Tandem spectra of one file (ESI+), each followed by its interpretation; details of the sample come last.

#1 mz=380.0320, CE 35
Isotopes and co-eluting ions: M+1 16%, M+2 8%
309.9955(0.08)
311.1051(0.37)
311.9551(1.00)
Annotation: Likely inorganic or metal-containing ion. A better scan would help confirm this. Observed at 9.4 min.

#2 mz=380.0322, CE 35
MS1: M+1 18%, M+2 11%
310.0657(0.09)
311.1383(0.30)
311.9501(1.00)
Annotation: Likely inorganic or metal-containing ion. A better scan would help confirm this. Observed at 9.4 min.

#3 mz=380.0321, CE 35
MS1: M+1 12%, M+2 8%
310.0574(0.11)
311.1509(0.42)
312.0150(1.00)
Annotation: Likely inorganic or metal-containing ion. A better scan would help confirm this. Observed at 9.4 min.

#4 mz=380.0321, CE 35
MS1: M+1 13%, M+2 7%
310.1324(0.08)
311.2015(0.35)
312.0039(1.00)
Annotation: Likely inorganic or metal-containing ion. A better scan would help confirm this. Observed at 9.5 min.

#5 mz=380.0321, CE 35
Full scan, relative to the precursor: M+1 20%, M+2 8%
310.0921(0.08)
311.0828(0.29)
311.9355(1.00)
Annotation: Likely inorganic or metal-containing ion. A better scan would help confirm this. Observed at 9.5 min.

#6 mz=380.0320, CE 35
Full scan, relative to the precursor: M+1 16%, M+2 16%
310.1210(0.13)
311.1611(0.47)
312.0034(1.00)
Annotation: Likely inorganic or metal-containing ion. A better scan would help confirm this. Observed at 9.5 min.

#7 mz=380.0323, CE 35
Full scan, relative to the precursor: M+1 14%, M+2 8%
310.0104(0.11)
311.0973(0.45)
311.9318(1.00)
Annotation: Likely inorganic or metal-containing ion. A better scan would help confirm this. Observed at 9.6 min.

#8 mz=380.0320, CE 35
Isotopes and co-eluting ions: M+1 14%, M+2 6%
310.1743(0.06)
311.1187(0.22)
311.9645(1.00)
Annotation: Likely inorganic or metal-containing ion. A better scan would help confirm this. Observed at 9.6 min.

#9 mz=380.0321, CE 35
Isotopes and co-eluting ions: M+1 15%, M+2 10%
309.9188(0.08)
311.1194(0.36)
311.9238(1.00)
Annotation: Likely inorganic or metal-containing ion. A better scan would help confirm this. Observed at 9.6 min.

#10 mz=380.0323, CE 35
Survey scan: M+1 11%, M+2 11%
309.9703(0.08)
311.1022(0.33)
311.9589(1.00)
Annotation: Likely inorganic or metal-containing ion. A better scan would help confirm this. Observed at 9.7 min.

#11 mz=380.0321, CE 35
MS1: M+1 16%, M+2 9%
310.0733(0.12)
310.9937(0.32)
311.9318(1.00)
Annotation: Likely inorganic or metal-containing ion. A better scan would help confirm this. Observed at 9.7 min.

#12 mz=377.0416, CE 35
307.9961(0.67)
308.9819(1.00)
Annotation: Likely inorganic or metal-containing ion. A better scan would help confirm this. Observed at 9.7 min.

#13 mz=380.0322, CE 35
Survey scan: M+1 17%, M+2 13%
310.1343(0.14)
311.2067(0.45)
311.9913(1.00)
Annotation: Likely inorganic or metal-containing ion. A better scan would help confirm this. Observed at 9.7 min.

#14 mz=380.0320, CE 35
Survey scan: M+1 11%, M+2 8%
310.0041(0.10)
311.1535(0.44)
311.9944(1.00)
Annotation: Likely inorganic or metal-containing ion. A better scan would help confirm this. Observed at 9.8 min.

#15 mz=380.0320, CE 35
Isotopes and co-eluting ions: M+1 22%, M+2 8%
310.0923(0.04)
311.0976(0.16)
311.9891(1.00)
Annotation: Likely inorganic or metal-containing ion. A better scan would help confirm this. Observed at 9.8 min.

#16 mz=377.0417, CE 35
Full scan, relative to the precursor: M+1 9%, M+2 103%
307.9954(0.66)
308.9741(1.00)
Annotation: Likely inorganic or metal-containing ion. A better scan would help confirm this. Observed at 9.8 min.

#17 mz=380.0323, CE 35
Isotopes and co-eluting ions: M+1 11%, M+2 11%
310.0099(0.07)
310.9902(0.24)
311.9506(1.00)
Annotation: Likely inorganic or metal-containing ion. A better scan would help confirm this. Observed at 9.8 min.

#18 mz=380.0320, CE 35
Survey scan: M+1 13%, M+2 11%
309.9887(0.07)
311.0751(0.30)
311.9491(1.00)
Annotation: Likely inorganic or metal-containing ion. A better scan would help confirm this. Observed at 9.9 min.

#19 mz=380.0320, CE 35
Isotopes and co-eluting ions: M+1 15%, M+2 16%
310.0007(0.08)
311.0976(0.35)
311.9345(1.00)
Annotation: Likely inorganic or metal-containing ion. A better scan would help confirm this. Observed at 9.9 min.

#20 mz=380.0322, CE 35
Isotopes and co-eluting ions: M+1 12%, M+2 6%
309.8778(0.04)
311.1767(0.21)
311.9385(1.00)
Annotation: Likely inorganic or metal-containing ion. A better scan would help confirm this. Observed at 9.9 min.

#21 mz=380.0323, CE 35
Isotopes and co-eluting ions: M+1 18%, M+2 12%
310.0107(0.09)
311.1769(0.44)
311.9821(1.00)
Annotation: Likely inorganic or metal-containing ion. A better scan would help confirm this. Observed at 10.0 min.

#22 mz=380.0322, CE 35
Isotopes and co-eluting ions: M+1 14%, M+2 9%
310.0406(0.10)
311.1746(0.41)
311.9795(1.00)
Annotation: Likely inorganic or metal-containing ion. A better scan would help confirm this. Observed at 10.0 min.

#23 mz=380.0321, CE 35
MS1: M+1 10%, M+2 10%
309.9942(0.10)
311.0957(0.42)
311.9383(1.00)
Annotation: Likely inorganic or metal-containing ion. A better scan would help confirm this. Observed at 10.0 min.

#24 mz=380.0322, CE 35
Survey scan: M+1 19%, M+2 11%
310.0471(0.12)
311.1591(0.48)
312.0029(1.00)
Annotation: Likely inorganic or metal-containing ion. A better scan would help confirm this. Observed at 10.1 min.

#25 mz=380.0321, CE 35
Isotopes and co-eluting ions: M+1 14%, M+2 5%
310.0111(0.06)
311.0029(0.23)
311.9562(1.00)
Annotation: Likely inorganic or metal-containing ion. Observed at 10.1 min.

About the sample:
Organism listed for the study: Spinacia oleracea
Acquired on: LTQ-FT (Thermo Fisher Scientific)
Sample: cultivar: Nihon; organism: Spinacia oleracea; treatment: no film
Repository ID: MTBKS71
